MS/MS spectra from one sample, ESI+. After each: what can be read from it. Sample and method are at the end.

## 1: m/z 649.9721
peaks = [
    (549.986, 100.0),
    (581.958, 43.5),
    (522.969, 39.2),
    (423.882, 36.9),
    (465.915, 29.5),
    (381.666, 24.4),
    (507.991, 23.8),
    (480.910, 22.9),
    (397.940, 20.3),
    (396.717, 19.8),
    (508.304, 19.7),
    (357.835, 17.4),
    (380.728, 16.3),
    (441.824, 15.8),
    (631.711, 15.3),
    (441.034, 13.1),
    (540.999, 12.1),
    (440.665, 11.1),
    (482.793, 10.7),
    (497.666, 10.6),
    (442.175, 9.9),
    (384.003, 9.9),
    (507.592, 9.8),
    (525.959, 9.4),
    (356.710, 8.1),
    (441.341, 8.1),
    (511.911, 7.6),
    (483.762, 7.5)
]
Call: Likely inorganic or metal-containing ion. Elutes at 2405 s.

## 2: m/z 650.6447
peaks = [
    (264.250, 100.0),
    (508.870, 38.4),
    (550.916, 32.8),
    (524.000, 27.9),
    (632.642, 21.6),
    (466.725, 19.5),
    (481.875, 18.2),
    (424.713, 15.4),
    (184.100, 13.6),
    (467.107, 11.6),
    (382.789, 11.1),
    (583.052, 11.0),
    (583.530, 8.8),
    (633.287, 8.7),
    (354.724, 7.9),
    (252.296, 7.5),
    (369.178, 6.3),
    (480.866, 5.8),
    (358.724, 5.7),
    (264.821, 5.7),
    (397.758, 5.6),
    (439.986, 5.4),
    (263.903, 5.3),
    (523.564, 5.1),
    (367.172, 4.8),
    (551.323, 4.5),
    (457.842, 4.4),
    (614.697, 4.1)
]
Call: Ion formula probably C42H84NO3+. Some main peaks are unassigned, so the spectrum may be mixed. Elutes at 2407 s.

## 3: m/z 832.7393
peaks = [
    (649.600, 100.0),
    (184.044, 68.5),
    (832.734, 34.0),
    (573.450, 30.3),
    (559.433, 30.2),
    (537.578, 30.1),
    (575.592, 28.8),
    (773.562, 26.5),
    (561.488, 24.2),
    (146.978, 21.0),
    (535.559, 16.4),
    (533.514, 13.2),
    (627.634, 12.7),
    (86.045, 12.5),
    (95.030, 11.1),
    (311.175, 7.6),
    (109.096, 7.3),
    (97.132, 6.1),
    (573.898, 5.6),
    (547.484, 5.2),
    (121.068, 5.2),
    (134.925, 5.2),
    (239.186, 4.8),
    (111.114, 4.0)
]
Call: Ion formula probably C52H98NO6+. Elutes at 2409 s.

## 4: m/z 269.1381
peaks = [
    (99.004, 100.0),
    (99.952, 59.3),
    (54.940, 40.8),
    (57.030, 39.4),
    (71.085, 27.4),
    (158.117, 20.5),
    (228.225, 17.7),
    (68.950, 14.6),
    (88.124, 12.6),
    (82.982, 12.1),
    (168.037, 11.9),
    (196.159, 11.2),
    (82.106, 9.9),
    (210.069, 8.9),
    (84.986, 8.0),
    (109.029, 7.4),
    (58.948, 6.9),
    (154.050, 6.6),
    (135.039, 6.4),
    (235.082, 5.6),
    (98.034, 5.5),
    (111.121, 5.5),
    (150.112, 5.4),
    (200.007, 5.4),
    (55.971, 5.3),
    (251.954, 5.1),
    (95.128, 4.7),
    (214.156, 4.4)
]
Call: No annotation. Elutes at 2409 s.

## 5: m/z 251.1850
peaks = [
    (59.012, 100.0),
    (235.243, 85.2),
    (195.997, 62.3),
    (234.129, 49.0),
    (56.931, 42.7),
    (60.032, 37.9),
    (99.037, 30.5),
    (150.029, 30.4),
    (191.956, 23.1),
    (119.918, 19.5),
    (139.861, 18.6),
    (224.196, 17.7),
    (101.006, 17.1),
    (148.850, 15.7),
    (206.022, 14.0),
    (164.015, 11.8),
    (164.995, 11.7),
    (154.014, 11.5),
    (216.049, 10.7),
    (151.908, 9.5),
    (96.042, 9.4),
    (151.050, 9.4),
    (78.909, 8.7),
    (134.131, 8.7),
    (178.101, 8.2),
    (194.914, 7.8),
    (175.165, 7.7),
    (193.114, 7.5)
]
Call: No annotation. Elutes at 2409 s.

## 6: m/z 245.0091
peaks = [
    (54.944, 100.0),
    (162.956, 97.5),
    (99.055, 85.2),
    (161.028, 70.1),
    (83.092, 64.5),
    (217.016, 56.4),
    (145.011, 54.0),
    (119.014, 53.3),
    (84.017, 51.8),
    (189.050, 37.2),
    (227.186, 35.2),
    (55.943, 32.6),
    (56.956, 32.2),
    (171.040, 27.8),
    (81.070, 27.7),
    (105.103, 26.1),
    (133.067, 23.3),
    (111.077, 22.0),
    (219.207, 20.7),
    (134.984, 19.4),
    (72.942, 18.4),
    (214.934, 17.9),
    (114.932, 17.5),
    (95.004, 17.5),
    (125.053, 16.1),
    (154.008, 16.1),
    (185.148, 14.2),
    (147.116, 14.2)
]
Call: Unassigned. Elutes at 2410 s.

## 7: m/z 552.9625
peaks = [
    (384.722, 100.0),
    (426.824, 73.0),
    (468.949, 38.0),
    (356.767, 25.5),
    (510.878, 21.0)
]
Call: Likely inorganic or metal-containing ion. Elutes at 2410 s.

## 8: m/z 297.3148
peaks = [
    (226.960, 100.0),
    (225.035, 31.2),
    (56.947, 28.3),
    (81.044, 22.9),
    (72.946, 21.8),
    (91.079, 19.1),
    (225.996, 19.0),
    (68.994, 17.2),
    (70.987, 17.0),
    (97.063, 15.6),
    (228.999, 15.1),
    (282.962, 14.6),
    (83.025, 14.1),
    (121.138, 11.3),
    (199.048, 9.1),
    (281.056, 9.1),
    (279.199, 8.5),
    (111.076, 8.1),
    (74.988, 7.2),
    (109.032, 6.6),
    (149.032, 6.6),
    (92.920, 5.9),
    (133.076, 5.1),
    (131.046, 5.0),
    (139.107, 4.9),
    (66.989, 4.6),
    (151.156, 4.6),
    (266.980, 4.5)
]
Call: Unassigned. Elutes at 2411 s.

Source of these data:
Sample origin: Homo sapiens
MS platform: Orbitrap Eclipse
Study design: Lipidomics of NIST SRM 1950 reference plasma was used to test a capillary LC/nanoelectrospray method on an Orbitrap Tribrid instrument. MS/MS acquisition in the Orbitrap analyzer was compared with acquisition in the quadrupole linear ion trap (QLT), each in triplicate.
Method: MS/MS in quadrupole linear ion trap
Material: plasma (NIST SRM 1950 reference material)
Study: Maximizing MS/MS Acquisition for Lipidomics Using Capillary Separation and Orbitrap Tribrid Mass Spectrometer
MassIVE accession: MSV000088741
